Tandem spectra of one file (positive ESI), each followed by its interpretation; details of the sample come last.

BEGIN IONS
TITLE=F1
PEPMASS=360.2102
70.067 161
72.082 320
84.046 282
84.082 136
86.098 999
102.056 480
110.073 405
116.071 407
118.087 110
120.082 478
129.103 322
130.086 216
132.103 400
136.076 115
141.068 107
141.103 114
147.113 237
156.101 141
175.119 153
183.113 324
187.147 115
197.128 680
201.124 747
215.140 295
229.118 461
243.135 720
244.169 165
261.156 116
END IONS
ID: Fragments with one fitting formula: 147.113 C6H15N2O2+, 132.103 C6H14NO2+, 118.087 C5H12NO2+, 116.071 C5H10NO2+, 102.056 C4H8NO2+, 84.082 C5H10N+. Eluted at 2.7 min.

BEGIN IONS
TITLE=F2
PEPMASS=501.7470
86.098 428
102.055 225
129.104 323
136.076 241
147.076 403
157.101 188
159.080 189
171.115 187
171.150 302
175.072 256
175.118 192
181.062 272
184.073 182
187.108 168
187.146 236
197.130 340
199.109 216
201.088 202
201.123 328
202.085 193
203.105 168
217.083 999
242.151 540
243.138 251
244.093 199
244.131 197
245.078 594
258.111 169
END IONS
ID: Fragments with one fitting formula: 171.150 C9H19N2O+, 157.101 C12H13+, 102.055 C4H8NO2+. Eluted at 2.6 min.

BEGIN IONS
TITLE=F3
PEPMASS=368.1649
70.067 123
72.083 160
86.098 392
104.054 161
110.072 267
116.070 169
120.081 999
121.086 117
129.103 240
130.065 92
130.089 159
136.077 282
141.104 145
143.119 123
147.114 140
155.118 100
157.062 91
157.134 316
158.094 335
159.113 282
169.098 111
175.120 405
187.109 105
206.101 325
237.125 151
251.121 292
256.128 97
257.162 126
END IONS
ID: C17H26N3O4S+; most likely C17H25N3O4S as [M+H]+. No structure assigned. (p = 0.90). Eluted at 2.7 min.
Structure candidates for C17H25N3O4S [M+H]+, most likely first: Met-Phe-Ala, CSCCC(N)C(=O)NC(Cc1ccccc1)C(=O)NC(C)C(=O)O: 0.47 | none of these: 0.53
Assigned peaks: 251.121 C13H19N2OS+ loss of C4H7NO3 | 237.125 C12H17N2O3+ loss of C5H9NOS | 206.101 C12H16NS+ loss of C5H10N2O4 | 187.109 C8H15N2O3+ loss of C9H11NOS | 169.098 C8H13N2O2+ loss of C9H13NO2S | 159.113 C7H15N2O2+ | 157.134 C8H17N2O+ | 157.062 C6H9N2O3+ | 155.118 C8H15N2O+ | 147.114 C6H15N2O2+ | 143.119 C7H15N2O+ | 141.104 C7H13N2O+ | 130.065 C9H8N+ | 110.072 C5H8N3+ | 104.054 C4H10NS+ | 86.098 C5H12N+

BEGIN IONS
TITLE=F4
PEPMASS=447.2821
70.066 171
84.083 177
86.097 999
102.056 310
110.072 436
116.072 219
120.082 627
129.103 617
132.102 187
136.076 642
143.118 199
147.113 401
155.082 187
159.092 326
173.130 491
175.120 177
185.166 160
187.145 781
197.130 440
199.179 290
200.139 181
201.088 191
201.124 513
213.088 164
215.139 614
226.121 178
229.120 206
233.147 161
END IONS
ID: C20H39N4O7+; most likely C20H38N4O7 as [M+H]+. No structure assigned. (p = 0.77). Eluted at 2.8 min.
Assigned peaks: 229.120 C10H17N2O4+ | 226.121 C12H18O4+• | 213.088 C9H13N2O4+ | 201.124 C9H17N2O3+ | 201.088 C8H13N2O4+ | 197.130 C10H17N2O2+ | 187.145 C9H19N2O2+ | 185.166 C10H21N2O+ | 175.120 C6H15N4O2+ | 173.130 C8H17N2O2+ | 159.092 C10H11N2+ | 155.082 C7H11N2O2+ | 147.113 C6H15N2O2+ | 143.118 C7H15N2O+ | 132.102 C6H14NO2+ | 116.072 C5H10NO2+ | 110.072 C5H8N3+ | 102.056 C4H8NO2+ | 86.097 C5H12N+ | 70.066 C4H8N+

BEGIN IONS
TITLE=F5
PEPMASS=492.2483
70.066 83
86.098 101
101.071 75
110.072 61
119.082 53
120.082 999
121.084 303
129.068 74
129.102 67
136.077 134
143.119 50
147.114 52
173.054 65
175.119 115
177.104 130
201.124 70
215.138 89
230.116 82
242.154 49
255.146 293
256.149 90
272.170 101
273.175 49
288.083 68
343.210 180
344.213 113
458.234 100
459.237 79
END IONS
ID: C20H38N5O7S+; most likely C20H37N5O7S as [M+H]+. No structure assigned. This scan alone may not settle the call. (p = 0.79). Eluted at 2.6 min.
Assigned peaks: 344.213 C15H30N5O2S+ loss of C5H8O5 | 288.083 C10H14N3O7+ | 272.170 C14H26NO2S+ | 255.146 C11H19N4O3+ | 242.154 C16H20NO+ | 201.124 C9H17N2O3+ | 177.104 C10H13N2O+ | 175.119 C6H15N4O2+ | 147.114 C6H15N2O2+ | 143.119 C7H15N2O+ | 119.082 C4H11N2O2+ | 110.072 C5H8N3+ | 101.071 C4H9N2O+ | 86.098 C5H12N+ | 70.066 C4H8N+

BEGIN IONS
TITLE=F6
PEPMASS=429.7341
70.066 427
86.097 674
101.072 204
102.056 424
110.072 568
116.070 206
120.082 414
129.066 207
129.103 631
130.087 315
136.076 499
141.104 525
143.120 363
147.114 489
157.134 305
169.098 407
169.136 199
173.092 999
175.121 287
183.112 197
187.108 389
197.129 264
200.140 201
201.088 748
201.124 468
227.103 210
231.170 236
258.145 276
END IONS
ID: Fragments with one fitting formula: 173.092 C7H13N2O3+, 169.098 C8H13N2O2+, 130.087 C6H12NO2+, 129.066 C5H9N2O2+, 110.072 C5H8N3+, 102.056 C4H8NO2+, 101.072 C4H9N2O+, 86.097 C5H12N+, 70.066 C4H8N+. Commonly read as 110.072 (histidine immonium), 86.097 (leucine or isoleucine immonium), 70.066 (proline immonium), though other structures fit. Eluted at 2.7 min.

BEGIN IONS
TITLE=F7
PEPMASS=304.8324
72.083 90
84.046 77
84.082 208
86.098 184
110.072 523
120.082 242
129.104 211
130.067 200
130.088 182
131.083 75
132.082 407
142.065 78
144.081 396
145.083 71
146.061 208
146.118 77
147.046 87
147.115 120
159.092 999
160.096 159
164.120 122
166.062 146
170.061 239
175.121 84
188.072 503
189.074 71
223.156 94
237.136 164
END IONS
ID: Unknown. Eluted at 2.6 min.

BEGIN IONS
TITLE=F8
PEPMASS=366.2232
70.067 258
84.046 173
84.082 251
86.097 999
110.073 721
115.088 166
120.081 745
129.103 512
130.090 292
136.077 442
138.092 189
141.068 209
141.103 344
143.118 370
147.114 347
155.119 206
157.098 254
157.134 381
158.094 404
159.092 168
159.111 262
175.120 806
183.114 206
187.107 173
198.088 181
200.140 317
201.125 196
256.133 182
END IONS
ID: Fragments with one fitting formula: 159.092 C10H11N2+, 157.134 C8H17N2O+, 157.098 C7H13N2O2+, 155.119 C8H15N2O+, 141.103 C7H13N2O+, 138.092 C8H12NO+, 115.088 C5H11N2O+, 86.097 C5H12N+. Commonly read as 159.092 (tryptophan immonium), 86.097 (leucine or isoleucine immonium), though other structures fit. Eluted at 2.7 min.

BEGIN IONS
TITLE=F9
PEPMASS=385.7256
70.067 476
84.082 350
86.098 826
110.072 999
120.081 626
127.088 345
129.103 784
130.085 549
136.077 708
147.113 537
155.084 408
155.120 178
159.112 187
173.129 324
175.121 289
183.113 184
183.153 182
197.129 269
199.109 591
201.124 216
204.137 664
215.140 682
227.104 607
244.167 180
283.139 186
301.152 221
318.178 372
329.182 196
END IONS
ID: Fragments with one fitting formula: 173.129 C8H17N2O2+, 147.113 C6H15N2O2+, 127.088 C6H11N2O+, 84.082 C5H10N+. Commonly read as 84.082 (lysine or pipecolate immonium), though other structures fit. Eluted at 2.8 min.

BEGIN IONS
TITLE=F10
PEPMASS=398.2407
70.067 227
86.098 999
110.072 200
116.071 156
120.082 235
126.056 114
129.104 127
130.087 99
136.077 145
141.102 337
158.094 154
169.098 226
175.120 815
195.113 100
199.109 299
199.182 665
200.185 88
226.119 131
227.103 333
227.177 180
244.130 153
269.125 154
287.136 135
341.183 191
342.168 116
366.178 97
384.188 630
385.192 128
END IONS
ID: Fragments with one fitting formula: 169.098 C8H13N2O2+, 130.087 C6H12NO2+, 126.056 C6H8NO2+, 116.071 C5H10NO2+, 110.072 C5H8N3+. Commonly read as 110.072 (histidine immonium), though other structures fit. Eluted at 2.7 min.

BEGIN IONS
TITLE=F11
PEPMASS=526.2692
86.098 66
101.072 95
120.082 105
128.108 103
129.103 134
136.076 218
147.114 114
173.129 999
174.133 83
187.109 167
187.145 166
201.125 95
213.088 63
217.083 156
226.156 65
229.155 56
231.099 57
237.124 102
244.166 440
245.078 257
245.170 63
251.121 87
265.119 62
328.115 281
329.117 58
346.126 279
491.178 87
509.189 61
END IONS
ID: Fragments with one fitting formula: 173.129 C8H17N2O2+, 128.108 C7H14NO+, 86.098 C5H12N+. Eluted at 2.8 min.

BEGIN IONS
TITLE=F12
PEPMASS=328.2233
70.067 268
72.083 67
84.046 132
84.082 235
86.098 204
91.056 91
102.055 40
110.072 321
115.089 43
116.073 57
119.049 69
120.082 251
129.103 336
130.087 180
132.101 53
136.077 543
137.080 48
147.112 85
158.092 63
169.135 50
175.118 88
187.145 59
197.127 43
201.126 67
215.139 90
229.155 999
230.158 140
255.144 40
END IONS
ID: C16H30N3O4+; most likely C16H29N3O4 as [M+H]+. No structure assigned. (p = 0.98). Eluted at 2.7 min.
Structure candidates for C16H29N3O4 [M+H]+, most likely first: Diprotin B, CC(C)CC(NC(=O)C1CCCN1C(=O)C(N)C(C)C)C(=O)O: 0.15 | CCC(C)C(NC(=O)C1CCCN1C(=O)C(N)C(C)C)C(=O)O: 0.11 | none of these: 0.74
Assigned peaks: 229.155 C11H21N2O3+ loss of C5H9NO | 187.145 C9H19N2O2+ loss of C7H11NO2 | 169.135 C9H17N2O+ loss of C7H13NO3 | 158.092 C6H12N3O2+ loss of C10H18O2 | 130.087 C6H12NO2+ loss of C10H18N2O2 | 110.072 C5H8N3+ | 102.055 C4H8NO2+ | 84.082 C5H10N+

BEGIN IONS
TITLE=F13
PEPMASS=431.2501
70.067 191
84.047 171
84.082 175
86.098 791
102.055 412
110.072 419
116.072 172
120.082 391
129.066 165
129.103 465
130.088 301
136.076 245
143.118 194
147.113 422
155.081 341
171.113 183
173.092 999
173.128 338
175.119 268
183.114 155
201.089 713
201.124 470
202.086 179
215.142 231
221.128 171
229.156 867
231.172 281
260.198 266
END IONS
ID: C19H35N4O7+; most likely C19H34N4O7 as [M+H]+. No structure assigned. This scan alone may not settle the call. (p = 0.87). Eluted at 2.8 min.
Assigned peaks: 260.198 C12H26N3O3+ loss of C7H9NO4 | 231.172 C11H23N2O3+ | 229.156 C11H21N2O3+ | 215.142 C13H17N3+• | 202.086 C10H10N4O+• | 201.124 C9H17N2O3+ | 201.089 C8H13N2O4+ | 183.114 C9H15N2O2+ | 175.119 C6H15N4O2+ | 173.092 C7H13N2O3+ | 171.113 C8H15N2O2+ | 147.113 C6H15N2O2+ | 143.118 C7H15N2O+ | 130.088 C6H12NO2+ | 129.066 C5H9N2O2+ | 116.072 C5H10NO2+ | 110.072 C5H8N3+ | 102.055 C4H8NO2+

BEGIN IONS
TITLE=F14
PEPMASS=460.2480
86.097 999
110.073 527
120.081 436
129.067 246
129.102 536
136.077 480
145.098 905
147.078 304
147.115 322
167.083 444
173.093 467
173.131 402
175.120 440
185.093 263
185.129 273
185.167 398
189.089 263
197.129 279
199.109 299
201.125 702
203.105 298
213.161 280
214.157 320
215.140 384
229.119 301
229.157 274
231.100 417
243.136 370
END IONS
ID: Fragments with one fitting formula: 173.093 C7H13N2O3+, 145.098 C6H13N2O2+, 129.067 C5H9N2O2+, 86.097 C5H12N+. Commonly read as 86.097 (leucine or isoleucine immonium), though other structures fit. Eluted at 2.8 min.

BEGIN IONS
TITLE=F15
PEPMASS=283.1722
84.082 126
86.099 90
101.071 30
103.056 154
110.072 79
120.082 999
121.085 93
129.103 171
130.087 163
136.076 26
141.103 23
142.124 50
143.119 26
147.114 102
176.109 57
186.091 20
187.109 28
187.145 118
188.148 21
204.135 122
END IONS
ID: Unknown. Eluted at 2.8 min.

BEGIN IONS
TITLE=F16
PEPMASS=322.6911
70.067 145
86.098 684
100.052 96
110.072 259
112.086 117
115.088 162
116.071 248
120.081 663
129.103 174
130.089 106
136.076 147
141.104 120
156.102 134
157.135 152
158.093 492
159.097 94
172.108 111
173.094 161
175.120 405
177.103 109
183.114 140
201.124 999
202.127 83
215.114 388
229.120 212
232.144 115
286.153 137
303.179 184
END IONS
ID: Fragments with one fitting formula: 116.071 C5H10NO2+, 115.088 C5H11N2O+, 110.072 C5H8N3+. Commonly read as 110.072 (histidine immonium), though other structures fit. Eluted at 2.7 min.

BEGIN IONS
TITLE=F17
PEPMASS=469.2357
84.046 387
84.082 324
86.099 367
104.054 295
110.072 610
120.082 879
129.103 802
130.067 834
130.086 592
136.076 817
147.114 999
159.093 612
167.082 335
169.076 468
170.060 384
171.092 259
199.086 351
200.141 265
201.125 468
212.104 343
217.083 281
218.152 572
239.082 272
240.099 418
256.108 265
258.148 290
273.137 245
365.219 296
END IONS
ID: Fragments with one fitting formula: 171.092 C11H11N2+, 167.082 C8H11N2O2+, 159.093 C10H11N2+, 110.072 C5H8N3+. Commonly read as 159.093 (tryptophan immonium), 110.072 (histidine immonium), though other structures fit. Eluted at 2.8 min.

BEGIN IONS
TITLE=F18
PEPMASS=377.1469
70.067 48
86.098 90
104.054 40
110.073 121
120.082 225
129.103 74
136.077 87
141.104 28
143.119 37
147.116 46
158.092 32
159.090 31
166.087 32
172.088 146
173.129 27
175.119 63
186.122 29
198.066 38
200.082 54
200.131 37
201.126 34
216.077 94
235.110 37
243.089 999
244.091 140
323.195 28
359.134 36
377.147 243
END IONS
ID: [M+H]+ of C17H20N4O6, probably Riboflavin, Cc1cc2nc3c(=O)[nH]c(=O)nc-3n(CC(O)C(O)C(O)CO)c2cc1C. Class: Pteridines and derivatives. (p = 0.86). Eluted at 2.8 min.
Structure candidates for C17H20N4O6 [M+H]+, most likely first: Riboflavin, Cc1cc2nc3c(=O)[nH]c(=O)nc-3n(CC(O)C(O)C(O)CO)c2cc1C: 0.86 | none of these: 0.14
Assigned peaks: 377.147 C17H21N4O6+ precursor | 243.089 C12H11N4O2+ (*n1c2nc(=O)[nH]c(=O)c-2nc2cc(C)c(C)cc21) | 216.077 C11H10N3O2+ loss of C6H11NO4 | 200.082 C11H10N3O+ loss of C6H11NO5 | 175.119 C6H15N4O2+ | 172.088 C10H10N3+ | 110.073 C5H8N3+

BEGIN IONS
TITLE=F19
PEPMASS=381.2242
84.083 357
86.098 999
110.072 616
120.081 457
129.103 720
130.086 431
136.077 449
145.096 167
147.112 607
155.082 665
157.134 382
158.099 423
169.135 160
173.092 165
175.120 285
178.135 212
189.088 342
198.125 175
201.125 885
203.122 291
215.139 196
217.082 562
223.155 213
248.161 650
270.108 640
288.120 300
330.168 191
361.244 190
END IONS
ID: Fragments with one fitting formula: 169.135 C9H17N2O+, 157.134 C8H17N2O+, 155.082 C7H11N2O2+, 110.072 C5H8N3+. Commonly read as 110.072 (histidine immonium), though other structures fit. Eluted at 2.6 min.

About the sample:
Species: Mus musculus
Acquired on: impact
Study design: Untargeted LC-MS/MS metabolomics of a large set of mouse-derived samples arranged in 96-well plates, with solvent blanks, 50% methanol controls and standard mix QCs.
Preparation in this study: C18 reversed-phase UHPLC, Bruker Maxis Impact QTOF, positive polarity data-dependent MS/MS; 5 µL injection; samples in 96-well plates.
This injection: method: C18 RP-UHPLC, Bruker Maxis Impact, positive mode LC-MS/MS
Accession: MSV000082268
